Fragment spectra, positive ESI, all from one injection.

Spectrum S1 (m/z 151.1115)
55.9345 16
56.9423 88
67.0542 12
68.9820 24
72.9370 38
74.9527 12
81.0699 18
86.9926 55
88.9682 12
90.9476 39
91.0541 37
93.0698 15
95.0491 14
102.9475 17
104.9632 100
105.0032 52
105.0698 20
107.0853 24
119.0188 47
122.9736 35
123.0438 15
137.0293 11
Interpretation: The ion is C10H15O+. Some main peaks are unassigned, so the spectrum may be mixed. The spectrum may be mixed. RT 4.1 min. Energy setting: 60.

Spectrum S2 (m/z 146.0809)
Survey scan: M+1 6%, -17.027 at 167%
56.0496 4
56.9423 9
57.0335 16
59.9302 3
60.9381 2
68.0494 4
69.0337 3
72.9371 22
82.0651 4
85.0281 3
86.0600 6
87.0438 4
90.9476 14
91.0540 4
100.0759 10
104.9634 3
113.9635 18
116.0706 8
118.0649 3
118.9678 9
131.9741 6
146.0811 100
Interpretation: Tentative composition C6H12NO3+. RT 4.1 min. Energy setting: 60.

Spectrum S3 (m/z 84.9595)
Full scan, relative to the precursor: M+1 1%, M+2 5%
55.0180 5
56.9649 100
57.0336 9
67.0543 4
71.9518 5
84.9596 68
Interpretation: Reads as inorganic or metal-containing ion. RT 4.2 min. Energy setting: 60.

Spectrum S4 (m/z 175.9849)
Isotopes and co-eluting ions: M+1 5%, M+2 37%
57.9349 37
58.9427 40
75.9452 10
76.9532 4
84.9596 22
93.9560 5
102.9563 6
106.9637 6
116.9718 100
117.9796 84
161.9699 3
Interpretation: Reads as inorganic or metal-containing ion. RT 4.2 min. Energy setting: 60.

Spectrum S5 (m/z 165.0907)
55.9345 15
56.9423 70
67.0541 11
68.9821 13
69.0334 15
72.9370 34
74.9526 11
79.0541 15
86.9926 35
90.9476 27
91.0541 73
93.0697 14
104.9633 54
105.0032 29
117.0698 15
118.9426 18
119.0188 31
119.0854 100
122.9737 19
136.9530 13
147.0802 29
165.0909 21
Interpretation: The ion is C10H13O2+. Some main peaks are unassigned, so the spectrum may be mixed. The spectrum may be mixed. RT 4.2 min. Energy setting: 60.

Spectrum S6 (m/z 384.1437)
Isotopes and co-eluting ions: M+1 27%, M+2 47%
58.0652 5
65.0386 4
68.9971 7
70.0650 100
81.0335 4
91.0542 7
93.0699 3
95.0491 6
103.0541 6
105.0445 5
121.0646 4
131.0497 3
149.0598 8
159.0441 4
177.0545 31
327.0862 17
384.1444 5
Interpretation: Tentative composition C21H22NO6+. RT 4.2 min. Energy setting: 60.
Assigned peaks: m/z 58.0652 C3H8N+ | m/z 68.9971 C3HO2+ | m/z 70.0650 C4H8N+ | m/z 91.0542 C7H7+ | m/z 95.0491 C6H7O+ | m/z 103.0541 C8H7+ | m/z 121.0646 C8H9O+ | m/z 149.0598 C9H9O2+ | m/z 159.0441 C10H7O2+ | m/z 177.0545 C10H9O3+ | m/z 327.0862 C18H15O6+ (C3H7N lost) | m/z 384.1444 C21H22NO6+ (precursor)

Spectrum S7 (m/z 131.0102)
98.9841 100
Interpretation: Reads as inorganic or metal-containing ion. The spectrum may be mixed. RT 4.2 min. Energy setting: 60.

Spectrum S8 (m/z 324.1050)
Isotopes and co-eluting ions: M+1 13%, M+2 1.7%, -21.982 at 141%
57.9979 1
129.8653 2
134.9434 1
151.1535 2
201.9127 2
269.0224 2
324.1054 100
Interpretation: The ion is C13H19NNaO7+. This ion alone may not settle the call. RT 4.2 min. Energy setting: 60.

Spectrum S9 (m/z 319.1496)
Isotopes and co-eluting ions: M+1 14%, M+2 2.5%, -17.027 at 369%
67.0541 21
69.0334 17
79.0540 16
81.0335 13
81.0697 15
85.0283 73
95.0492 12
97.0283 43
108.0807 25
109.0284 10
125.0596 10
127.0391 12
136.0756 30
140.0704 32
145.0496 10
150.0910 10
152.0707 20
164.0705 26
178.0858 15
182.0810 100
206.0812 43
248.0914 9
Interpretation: Ion C13H23N2O7+, likely [M+NH4]+ of C13H19NO7; structure open. RT 4.2 min. Energy setting: 60.
Assigned peaks: m/z 67.0541 C5H7+ | m/z 69.0334 C4H5O+ | m/z 79.0540 C6H7+ | m/z 81.0335 C5H5O+ | m/z 81.0697 C6H9+ | m/z 85.0283 C4H5O2+ | m/z 95.0492 C6H7O+ | m/z 97.0283 C5H5O2+ | m/z 108.0807 C7H10N+ | m/z 109.0284 C6H5O2+ | m/z 125.0596 C7H9O2+ (C6H14N2O5 lost) | m/z 127.0391 C6H7O3+ (C7H16N2O4 lost) | m/z 136.0756 C8H10NO+ (C5H13NO6 lost) | m/z 140.0704 C7H10NO2+ (C6H13NO5 lost) | m/z 145.0496 C6H9O4+ (C7H14N2O3 lost) | m/z 150.0910 C9H12NO+ (C4H11NO6 lost) | m/z 152.0707 C8H10NO2+ (C5H13NO5 lost) | m/z 164.0705 C9H10NO2+ (C4H13NO5 lost) | m/z 178.0858 C10H12NO2+ (C3H11NO5 lost) | m/z 182.0810 C9H12NO3+ (C4H11NO4 lost) | m/z 206.0812 C11H12NO3+ (C2H11NO4 lost) | m/z 248.0914 C13H14NO4+ (H9NO3 lost)
Ranked candidates for C13H19NO7 [M+NH4]+: CCC1=C(C)C(=O)N(C2OC(CO)C(O)C(O)C2O)C1=O, p=41% | something else, p=59%

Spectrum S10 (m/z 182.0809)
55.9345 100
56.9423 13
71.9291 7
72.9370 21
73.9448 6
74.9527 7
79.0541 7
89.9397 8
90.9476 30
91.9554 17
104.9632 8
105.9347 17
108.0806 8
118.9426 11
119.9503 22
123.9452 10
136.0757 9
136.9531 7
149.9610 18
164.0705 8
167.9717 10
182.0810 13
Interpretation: Tentative composition C9H12NO3+. This spectrum alone may not be enough to confirm it. Some main peaks are unassigned, so the spectrum may be mixed. The spectrum may be mixed. RT 4.2 min. Energy setting: 60.

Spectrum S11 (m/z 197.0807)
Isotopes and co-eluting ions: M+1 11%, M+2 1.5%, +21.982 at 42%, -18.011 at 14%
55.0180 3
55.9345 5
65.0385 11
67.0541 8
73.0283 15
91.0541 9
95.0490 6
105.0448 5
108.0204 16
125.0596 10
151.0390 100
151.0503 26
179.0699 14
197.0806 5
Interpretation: [M+H]+ of C10H12O4; best candidate, uncertain: beta-Hydroxypropiovanillone, COc1cc(C(=O)CCO)ccc1O. RT 4.2 min. Energy setting: 60.
Assigned peaks: m/z 65.0385 C5H5+ (C5H8O4 lost) | m/z 67.0541 C5H7+ (C5H6O4 lost) | m/z 73.0283 C3H5O2+ (C7H8O2 lost) | m/z 91.0541 C7H7+ (C3H6O4 lost) | m/z 95.0490 C6H7O+ (C4H6O3 lost) | m/z 108.0204 C6H4O2+• | m/z 125.0596 C7H9O2+ (C3H4O2 lost) | m/z 151.0390 C8H7O3+ (C2H6O lost) | m/z 179.0699 C10H11O3+ (H2O lost) | m/z 197.0806 C10H13O4+ (precursor)
Ranked candidates for C10H12O4 [M+H]+: beta-Hydroxypropiovanillone, COc1cc(C(=O)CCO)ccc1O, p=62% | Ethyl vanillate, CCOC(=O)c1ccc(O)c(OC)c1, p=4% | something else, p=34%

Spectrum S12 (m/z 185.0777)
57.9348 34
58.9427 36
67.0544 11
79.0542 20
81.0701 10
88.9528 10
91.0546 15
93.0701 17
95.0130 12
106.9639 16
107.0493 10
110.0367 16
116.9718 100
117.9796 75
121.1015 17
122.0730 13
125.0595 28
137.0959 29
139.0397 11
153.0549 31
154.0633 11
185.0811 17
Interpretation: No confident formula. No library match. The spectrum may be mixed. RT 4.2 min. Energy setting: 60.

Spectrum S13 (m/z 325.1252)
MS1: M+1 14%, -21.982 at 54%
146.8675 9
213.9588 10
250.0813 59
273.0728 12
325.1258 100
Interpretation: Tentative composition C14H22NaO7+. RT 4.2 min. Energy setting: 60.
Assigned peaks: m/z 250.0813 C11H15NaO5+• | m/z 325.1258 C14H22NaO7+ (precursor)

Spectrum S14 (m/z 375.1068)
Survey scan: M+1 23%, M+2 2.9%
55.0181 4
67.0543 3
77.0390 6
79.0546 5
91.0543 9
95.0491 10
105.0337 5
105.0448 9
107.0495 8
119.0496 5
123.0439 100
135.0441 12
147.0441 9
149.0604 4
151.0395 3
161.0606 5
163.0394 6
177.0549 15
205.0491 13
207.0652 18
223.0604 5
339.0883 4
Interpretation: Ion C19H19O8+, likely [M+H]+ of C19H18O8; structure open. RT 4.2 min. Energy setting: 60.
Assigned peaks: m/z 55.0181 C3H3O+ | m/z 77.0390 C6H5+ | m/z 79.0546 C6H7+ | m/z 91.0543 C7H7+ | m/z 95.0491 C6H7O+ | m/z 105.0337 C7H5O+ | m/z 107.0495 C7H7O+ | m/z 119.0496 C8H7O+ | m/z 123.0439 C7H7O2+ | m/z 135.0441 C8H7O2+ | m/z 147.0441 C9H7O2+ | m/z 149.0604 C9H9O2+ | m/z 163.0394 C9H7O3+ | m/z 177.0549 C10H9O3+ (C9H10O5 lost) | m/z 205.0491 C11H9O4+ (C8H10O4 lost) | m/z 207.0652 C11H11O4+ (C8H8O4 lost) | m/z 223.0604 C11H11O5+ (C8H8O3 lost)

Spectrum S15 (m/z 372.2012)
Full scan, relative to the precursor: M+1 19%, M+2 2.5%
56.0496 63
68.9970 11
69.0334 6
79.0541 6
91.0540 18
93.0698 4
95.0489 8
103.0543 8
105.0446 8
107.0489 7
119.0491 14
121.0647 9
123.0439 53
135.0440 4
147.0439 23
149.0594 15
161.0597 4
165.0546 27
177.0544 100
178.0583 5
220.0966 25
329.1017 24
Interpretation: Tentative composition C18H30NO7+. RT 4.2 min. Energy setting: 60.
Assigned peaks: m/z 56.0496 C3H6N+ | m/z 68.9970 C3HO2+ | m/z 69.0334 C4H5O+ | m/z 79.0541 C6H7+ | m/z 91.0540 C7H7+ | m/z 93.0698 C7H9+ | m/z 95.0489 C6H7O+ | m/z 103.0543 C8H7+ | m/z 107.0489 C7H7O+ | m/z 119.0491 C8H7O+ | m/z 121.0647 C8H9O+ | m/z 123.0439 C7H7O2+ | m/z 147.0439 C9H7O2+ | m/z 149.0594 C9H9O2+ | m/z 161.0597 C10H9O2+ | m/z 165.0546 C9H9O3+ | m/z 177.0544 C10H9O3+ (C8H21NO4 lost)

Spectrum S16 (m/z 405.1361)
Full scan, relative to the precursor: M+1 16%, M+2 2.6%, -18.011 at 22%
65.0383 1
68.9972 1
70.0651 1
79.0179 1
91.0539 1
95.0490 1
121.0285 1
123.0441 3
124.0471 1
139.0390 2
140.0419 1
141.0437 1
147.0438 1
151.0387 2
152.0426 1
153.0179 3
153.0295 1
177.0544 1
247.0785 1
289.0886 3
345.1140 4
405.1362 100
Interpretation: Fragments with one fitting formula: 153.0295 C6H5N2O3+, 139.0390 C7H7O3+, 123.0441 C7H7O2+, 95.0490 C6H7O+, 91.0539 C7H7+, 79.0179 C5H3O+, 70.0651 C4H8N+, 65.0383 C5H5+. Possible markers: 91.0539 (benzyl or tropylium), 70.0651 (proline immonium). Candidate ion formulas, none certain: C13H21N6O9+ (score 0.43, explains 89%). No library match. RT 4.3 min. Energy setting: 60.

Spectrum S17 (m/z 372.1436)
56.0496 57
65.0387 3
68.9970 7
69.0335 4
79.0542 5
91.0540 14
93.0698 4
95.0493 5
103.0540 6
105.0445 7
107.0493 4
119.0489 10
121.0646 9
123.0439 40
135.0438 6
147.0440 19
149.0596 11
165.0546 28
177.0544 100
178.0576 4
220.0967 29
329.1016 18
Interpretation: Ion C20H22NO6+, likely [M+H]+ of C20H21NO6; structure open. The spectrum may be mixed. RT 4.3 min. Energy setting: 60.
Assigned peaks: m/z 56.0496 C3H6N+ | m/z 68.9970 C3HO2+ | m/z 79.0542 C6H7+ | m/z 91.0540 C7H7+ | m/z 95.0493 C6H7O+ | m/z 103.0540 C8H7+ | m/z 107.0493 C7H7O+ | m/z 119.0489 C8H7O+ | m/z 121.0646 C8H9O+ | m/z 123.0439 C7H7O2+ | m/z 135.0438 C8H7O2+ | m/z 147.0440 C9H7O2+ | m/z 149.0596 C9H9O2+ | m/z 165.0546 C9H9O3+ | m/z 177.0544 C10H9O3+ (C10H13NO3 lost) | m/z 220.0967 C12H14NO3+ (C8H8O3 lost) | m/z 329.1016 C18H17O6+ (C2H5N lost)

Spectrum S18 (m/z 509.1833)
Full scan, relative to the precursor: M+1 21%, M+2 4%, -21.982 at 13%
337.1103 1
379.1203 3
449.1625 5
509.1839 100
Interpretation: Tentative composition C19H34NaO14+. RT 4.3 min. Energy setting: 60.
Assigned peaks: m/z 337.1103 C11H22NaO10+ (C8H12O4 lost) | m/z 379.1203 C13H24NaO11+ (C6H10O3 lost) | m/z 449.1625 C17H30NaO12+ (C2H4O2 lost) | m/z 509.1839 C19H34NaO14+ (precursor)

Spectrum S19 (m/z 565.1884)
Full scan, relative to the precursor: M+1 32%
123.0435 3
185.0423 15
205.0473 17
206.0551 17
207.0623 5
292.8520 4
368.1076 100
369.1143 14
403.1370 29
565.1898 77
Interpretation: Ion C25H34NaO13+, likely [M+Na]+ of C25H34O13; structure open. RT 4.3 min. Energy setting: 60.
Assigned peaks: m/z 185.0423 C6H10NaO5+ | m/z 205.0473 C9H10NaO4+ | m/z 206.0551 C9H11NaO4+• | m/z 207.0623 C9H12NaO4+ | m/z 368.1076 C15H21NaO9+• | m/z 369.1143 C15H22NaO9+ (C10H12O4 lost) | m/z 403.1370 C19H24NaO8+ (C6H10O5 lost) | m/z 565.1898 C25H34NaO13+ (precursor)
Ranked candidates for C25H34O13 [M+Na]+: COc1cc(C(O)C(CO)Oc2c(O)cc(CCCO)cc2OC2OC(CO)C(O)C(O)C2O)ccc1O, p=13% | something else, p=87%

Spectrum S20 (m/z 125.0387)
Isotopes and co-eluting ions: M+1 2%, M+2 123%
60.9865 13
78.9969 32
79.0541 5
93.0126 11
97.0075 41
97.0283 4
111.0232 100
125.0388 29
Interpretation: Probably not a sample metabolite as such: aluminium adduct ion, AlC2H10O4+. RT 4.3 min. Energy setting: 60.

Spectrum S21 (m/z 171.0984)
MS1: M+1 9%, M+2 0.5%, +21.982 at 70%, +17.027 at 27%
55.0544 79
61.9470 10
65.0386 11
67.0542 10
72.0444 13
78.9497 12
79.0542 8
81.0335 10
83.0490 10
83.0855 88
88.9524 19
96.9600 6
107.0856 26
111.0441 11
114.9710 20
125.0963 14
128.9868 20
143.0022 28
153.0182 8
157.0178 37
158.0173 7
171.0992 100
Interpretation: Fragments with one fitting formula: 111.0441 C6H7O2+. No confident formula. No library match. RT 4.3 min. Energy setting: 60.

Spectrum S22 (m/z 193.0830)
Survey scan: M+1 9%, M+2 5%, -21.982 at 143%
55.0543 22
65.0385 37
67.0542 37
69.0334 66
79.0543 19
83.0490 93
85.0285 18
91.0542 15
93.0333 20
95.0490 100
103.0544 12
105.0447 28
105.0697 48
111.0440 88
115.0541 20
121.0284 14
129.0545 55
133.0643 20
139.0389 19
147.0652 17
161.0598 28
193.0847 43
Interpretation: Tentative composition C11H13O3+. RT 4.3 min. Energy setting: 60.
Assigned peaks: m/z 55.0543 C4H7+ (C7H6O3 lost) | m/z 65.0385 C5H5+ (C6H8O3 lost) | m/z 67.0542 C5H7+ (C6H6O3 lost) | m/z 69.0334 C4H5O+ (C7H8O2 lost) | m/z 79.0543 C6H7+ (C5H6O3 lost) | m/z 83.0490 C5H7O+ (C6H6O2 lost) | m/z 85.0285 C4H5O2+ (C7H8O lost) | m/z 91.0542 C7H7+ (C4H6O3 lost) | m/z 93.0333 C6H5O+ (C5H8O2 lost) | m/z 95.0490 C6H7O+ (C5H6O2 lost) | m/z 103.0544 C8H7+ (C3H6O3 lost) | m/z 105.0697 C8H9+ (C3H4O3 lost) | m/z 111.0440 C6H7O2+ (C5H6O lost) | m/z 115.0541 C9H7+ (C2H6O3 lost) | m/z 121.0284 C7H5O2+ (C4H8O lost) | m/z 129.0545 C6H9O3+ (C5H4 lost) | m/z 133.0643 C9H9O+ (C2H4O2 lost) | m/z 139.0389 C7H7O3+ (C4H6 lost) | m/z 161.0598 C10H9O2+ (CH4O lost) | m/z 193.0847 C11H13O3+ (precursor)

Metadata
Sample origin: Quercus ilex
MS platform: Thermo Q Exactive Orbitrap
Sample: method: positive mode; treatment: control (watered, not inoculated); material: leaf; time: day 12; chromatography: Reversed phase; ACQUITY UPLC BEH C18 (100 x 2.1mm,1.7um)
Study: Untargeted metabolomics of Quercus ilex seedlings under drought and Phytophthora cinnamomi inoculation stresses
